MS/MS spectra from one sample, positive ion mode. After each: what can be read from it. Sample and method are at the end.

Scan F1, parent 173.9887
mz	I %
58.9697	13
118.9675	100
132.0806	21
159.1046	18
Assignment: Likely inorganic or metal-containing ion. Estimated probability 0.65. It comes off at 4.5 min.

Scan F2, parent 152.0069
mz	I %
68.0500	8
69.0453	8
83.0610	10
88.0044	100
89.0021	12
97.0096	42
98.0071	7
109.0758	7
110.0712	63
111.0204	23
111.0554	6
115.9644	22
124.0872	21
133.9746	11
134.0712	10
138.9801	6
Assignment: No confident match or formula. It comes off at 4.5 min.

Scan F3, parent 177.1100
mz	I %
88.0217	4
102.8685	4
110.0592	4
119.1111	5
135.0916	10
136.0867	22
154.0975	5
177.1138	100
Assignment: No confident match or formula. It comes off at 5.3 min.

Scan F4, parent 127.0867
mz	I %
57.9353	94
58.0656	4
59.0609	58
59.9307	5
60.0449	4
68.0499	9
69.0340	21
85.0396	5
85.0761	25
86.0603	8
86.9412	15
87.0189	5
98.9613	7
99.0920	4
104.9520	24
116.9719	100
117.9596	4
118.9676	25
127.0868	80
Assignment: Neutral losses: C2H2O to 85.0761. Ion C6H11N2O+, likely [M+H]+ of C6H10N2O; structure open. It comes off at 5.3 min.

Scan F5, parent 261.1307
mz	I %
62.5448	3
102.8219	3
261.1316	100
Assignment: The ion is C10H22NaO6+. This ion alone may not settle the call. It comes off at 5.6 min.

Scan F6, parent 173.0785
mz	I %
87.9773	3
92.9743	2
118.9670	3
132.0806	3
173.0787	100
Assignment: Likely inorganic or metal-containing ion. This scan alone may not settle the call. Estimated probability 0.61. It comes off at 5.6 min.

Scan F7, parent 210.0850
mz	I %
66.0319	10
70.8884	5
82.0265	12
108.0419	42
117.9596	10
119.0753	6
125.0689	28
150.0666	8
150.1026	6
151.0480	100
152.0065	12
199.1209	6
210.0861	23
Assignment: Peaks explained: 151.0480 C5H8N2NaO2+, 125.0689 C4H10N2NaO+, 108.0419 C4H7NNaO+. Ion formula probably C7H13N3NaO3+. Estimated probability 0.77. It comes off at 5.7 min.
Structure candidates for C7H13N3O3 [M+Na]+, most likely first: 0.17 CC(=O)NC(=O)NC(C)NC(C)=O (in silico) | 0.83 not listed

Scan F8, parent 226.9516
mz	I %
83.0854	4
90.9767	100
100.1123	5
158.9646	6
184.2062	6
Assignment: Probably not a sample metabolite as such: salt cluster ion, C3HO4F3Na3+. Estimated probability 0.97. It comes off at 5.7 min.

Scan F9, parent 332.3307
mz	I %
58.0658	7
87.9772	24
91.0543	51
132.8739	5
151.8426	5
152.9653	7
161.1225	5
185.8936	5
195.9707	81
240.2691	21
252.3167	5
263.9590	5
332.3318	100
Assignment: The ion is C23H42N+. This scan alone may not settle the call. It comes off at 5.7 min.

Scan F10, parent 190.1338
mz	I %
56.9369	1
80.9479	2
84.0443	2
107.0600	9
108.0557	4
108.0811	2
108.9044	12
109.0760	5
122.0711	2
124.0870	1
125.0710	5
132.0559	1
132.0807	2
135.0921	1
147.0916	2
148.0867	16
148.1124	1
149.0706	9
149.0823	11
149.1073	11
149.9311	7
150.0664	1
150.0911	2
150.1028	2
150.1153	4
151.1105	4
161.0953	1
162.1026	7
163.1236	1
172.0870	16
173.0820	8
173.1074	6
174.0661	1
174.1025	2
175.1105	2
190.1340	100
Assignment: Neutral losses: NH3 to 173.1074, C2H4 to 162.1026, C3H6 to 148.0867, C5H8 to 122.0711. Ion formula probably C11H16N3+. This spectrum alone may not be enough to confirm it. Estimated probability 0.63. It comes off at 5.8 min.

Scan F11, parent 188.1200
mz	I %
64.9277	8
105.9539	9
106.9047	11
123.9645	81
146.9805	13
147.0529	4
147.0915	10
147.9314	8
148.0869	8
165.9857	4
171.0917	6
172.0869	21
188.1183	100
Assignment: Unassigned. It comes off at 5.8 min.

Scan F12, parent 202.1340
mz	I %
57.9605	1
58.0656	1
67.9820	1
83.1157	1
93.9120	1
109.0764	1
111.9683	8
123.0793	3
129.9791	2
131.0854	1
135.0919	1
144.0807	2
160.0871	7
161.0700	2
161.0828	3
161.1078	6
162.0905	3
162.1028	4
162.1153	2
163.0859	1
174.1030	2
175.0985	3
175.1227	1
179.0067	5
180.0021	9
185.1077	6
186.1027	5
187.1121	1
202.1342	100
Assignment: Neutral losses: NH3 to 185.1077, HCN to 175.1227, C2H4 to 174.1030, C3H6 to 160.0871. Fragment formulas: 186.1027 C11H12N3+, 185.1077 C12H13N2+, 161.1078 C10H13N2+, 160.0871 C9H10N3+. The ion is C12H16N3+. Estimated probability 0.98. It comes off at 5.8 min.

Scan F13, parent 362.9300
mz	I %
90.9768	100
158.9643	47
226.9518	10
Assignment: Probably not a sample metabolite as such: salt cluster ion, C2H9O10SNa6+. Estimated probability 0.97. It comes off at 5.8 min.

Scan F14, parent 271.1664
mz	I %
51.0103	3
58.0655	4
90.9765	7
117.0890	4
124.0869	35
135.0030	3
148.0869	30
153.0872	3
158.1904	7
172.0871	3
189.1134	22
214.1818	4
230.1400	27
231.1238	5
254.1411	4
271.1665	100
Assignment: Neutral losses: NH3 to 254.1411. Main product ions: 254.1411 C14H16N5+, 230.1400 C12H16N5+, 189.1134 C10H13N4+, 148.0869 C8H10N3+, 124.0869 C6H10N3+, 58.0655 C3H8N+. Ion formula probably C14H19N6+. Estimated probability 0.58. It comes off at 5.9 min.

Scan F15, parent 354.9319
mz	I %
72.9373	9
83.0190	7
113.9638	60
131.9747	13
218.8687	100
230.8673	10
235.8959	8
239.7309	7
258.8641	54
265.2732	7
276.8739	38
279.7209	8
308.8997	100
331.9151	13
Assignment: Likely inorganic or metal-containing ion. Estimated probability 0.80. It comes off at 5.9 min.

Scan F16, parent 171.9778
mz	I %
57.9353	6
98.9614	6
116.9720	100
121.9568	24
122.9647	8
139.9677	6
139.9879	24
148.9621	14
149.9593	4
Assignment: Likely inorganic or metal-containing ion. Estimated probability 0.80. It comes off at 5.9 min.

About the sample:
Mass spectrometer: Q Exactive
Sample metadata: run type: blank
Project: ABX 3D Mouse Plates 22-28
MassIVE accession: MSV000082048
